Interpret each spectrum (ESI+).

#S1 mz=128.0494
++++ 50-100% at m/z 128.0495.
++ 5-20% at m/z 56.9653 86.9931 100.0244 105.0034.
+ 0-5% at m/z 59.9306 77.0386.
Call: Tentative composition C9H6N+. This ion alone may not settle the call. Elutes at 1.0 min.

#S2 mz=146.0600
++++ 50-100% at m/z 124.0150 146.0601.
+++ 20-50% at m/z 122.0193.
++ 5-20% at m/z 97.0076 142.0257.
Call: Composition C9H8NO+; not identified further. Elutes at 1.1 min.

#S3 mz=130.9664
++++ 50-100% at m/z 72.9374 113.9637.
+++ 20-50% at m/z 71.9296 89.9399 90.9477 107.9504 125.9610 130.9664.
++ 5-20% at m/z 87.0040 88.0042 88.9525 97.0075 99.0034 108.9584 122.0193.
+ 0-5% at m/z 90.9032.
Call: Likely inorganic or metal-containing ion. Elutes at 1.1 min.

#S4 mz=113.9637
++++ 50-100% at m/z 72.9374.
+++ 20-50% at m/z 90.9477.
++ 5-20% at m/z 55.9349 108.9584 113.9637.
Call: Likely inorganic or metal-containing ion. Elutes at 1.1 min.

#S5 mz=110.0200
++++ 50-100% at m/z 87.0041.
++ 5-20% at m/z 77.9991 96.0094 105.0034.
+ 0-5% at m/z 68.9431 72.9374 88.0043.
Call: Likely magnesium adduct ion: MgC2H4N3O+. This scan alone may not settle the call. Elutes at 1.2 min.

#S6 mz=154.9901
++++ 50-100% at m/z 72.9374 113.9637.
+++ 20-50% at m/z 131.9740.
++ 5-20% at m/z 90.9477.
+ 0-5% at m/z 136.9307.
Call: Likely inorganic or metal-containing ion. Elutes at 1.5 min.

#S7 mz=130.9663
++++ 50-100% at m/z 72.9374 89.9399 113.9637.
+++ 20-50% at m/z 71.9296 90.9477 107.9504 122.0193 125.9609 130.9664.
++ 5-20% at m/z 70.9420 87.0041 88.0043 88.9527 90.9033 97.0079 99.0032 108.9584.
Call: Likely inorganic or metal-containing ion. Elutes at 1.6 min.

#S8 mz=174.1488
++++ 50-100% at m/z 156.1385 [C9H18NO+ loss of H2O].
+++ 20-50% at m/z 146.0605 174.1487 [C9H20NO2+ precursor].
++ 5-20% at m/z 69.0703 [C5H9+ loss of C4H11NO2] 81.0701 [C6H9+ loss of C3H11NO2] 90.9407 93.0700 [C7H9+ loss of C2H11NO2] 97.1012 [C7H13+ loss of C2H7NO2] 111.0682 121.1012 [C9H13+ loss of 2 H2O + NH3] 139.1120 [C9H15O+ loss of H2O + NH3] 148.1666 148.9766 172.0089.
+ 0-5% at m/z 59.9057.
Call: Tentatively 9-aminononanoic acid, NCCCCCCCCC(=O)O (C9H19NO2, [M+H]+). Elutes at 1.7 min.
Structure candidates for C9H19NO2 [M+H]+, most likely first: 9-aminononanoic acid, NCCCCCCCCC(=O)O, p=0.65 | not listed, p=0.35

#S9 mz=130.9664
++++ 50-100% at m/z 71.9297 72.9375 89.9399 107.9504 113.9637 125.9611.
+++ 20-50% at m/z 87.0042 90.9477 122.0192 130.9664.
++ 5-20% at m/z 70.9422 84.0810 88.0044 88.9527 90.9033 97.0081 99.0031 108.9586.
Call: Likely iron adduct ion: FeC2H5NO2+. Elutes at 2.1 min.

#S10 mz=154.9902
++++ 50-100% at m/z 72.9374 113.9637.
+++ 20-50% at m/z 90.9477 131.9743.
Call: Likely inorganic or metal-containing ion. Elutes at 2.1 min.

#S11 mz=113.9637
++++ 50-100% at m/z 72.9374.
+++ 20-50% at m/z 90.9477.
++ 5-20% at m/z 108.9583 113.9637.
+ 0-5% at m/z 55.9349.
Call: Likely inorganic or metal-containing ion. Elutes at 2.3 min.

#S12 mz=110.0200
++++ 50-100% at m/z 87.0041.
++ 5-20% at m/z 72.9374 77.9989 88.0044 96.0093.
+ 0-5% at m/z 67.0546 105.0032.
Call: Likely magnesium adduct ion: MgC2H4N3O+. This scan alone may not settle the call. Elutes at 2.4 min.

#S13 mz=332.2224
++++ 50-100% at m/z 332.2224 [C20H30NO3+ precursor].
++ 5-20% at m/z 87.0347 101.0597 [C5H9O2+] 119.9482 172.1117 [C12H14N+ loss of C8H16O3] 214.1598 [C15H20N+ loss of C5H10O3] 232.1697 [C15H22NO+ loss of C5H8O2].
Call: Tentative composition C20H30NO3+. This scan alone may not settle the call. Elutes at 2.4 min.

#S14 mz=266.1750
++++ 50-100% at m/z 266.1749 [C15H24NO3+ precursor].
++ 5-20% at m/z 100.0758 [C5H10NO+ loss of C10H14O2] 204.1385 [C13H18NO+ loss of C2H6O2].
+ 0-5% at m/z 55.8323 61.2184 77.6856 92.5329.
Call: C15H24NO3+; most likely C15H23NO3 as [M+H]+. No structure assigned. This scan alone may not settle the call. Elutes at 2.5 min.

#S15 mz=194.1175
++++ 50-100% at m/z 135.0441 [C8H7O2+ loss of C3H9N] 194.1175 [C11H16NO2+ precursor].
++ 5-20% at m/z 58.0656 [C3H8N+ loss of C8H8O2] 84.9598 133.1013 [C10H13+ loss of CH3NO2].
+ 0-5% at m/z 105.0701 [C8H9+ loss of C3H7NO2] 107.0492 [C7H7O+ loss of C4H9NO] 134.1044 136.0476.
Call: Tentatively (4-carboxyphenyl)methyl-trimethylazanium, C[N+](C)(C)Cc1ccc(C(=O)O)cc1 (C11H16NO2, [M]+). Elutes at 2.6 min.
Structure candidates for C11H16NO2 [M]+, most likely first: (4-carboxyphenyl)methyl-trimethylazanium, C[N+](C)(C)Cc1ccc(C(=O)O)cc1, p=0.55 | (3-carboxyphenyl)methyl-trimethylazanium, C[N+](C)(C)Cc1cccc(C(=O)O)c1, p=0.06 | not listed, p=0.39

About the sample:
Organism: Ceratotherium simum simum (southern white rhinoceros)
MS platform: Q Exactive
Preparation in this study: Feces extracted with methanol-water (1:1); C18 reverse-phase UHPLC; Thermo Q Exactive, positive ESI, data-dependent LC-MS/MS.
Sex: female
Material: feces
Method: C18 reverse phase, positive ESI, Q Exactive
Latitude and longitude as deposited: 32.88 N, 117.23 W
Health: healthy
Setting: zoo
Extract: methanol-water (1:1)
Data set: SD Zoo - Rhino fecal samples 2019
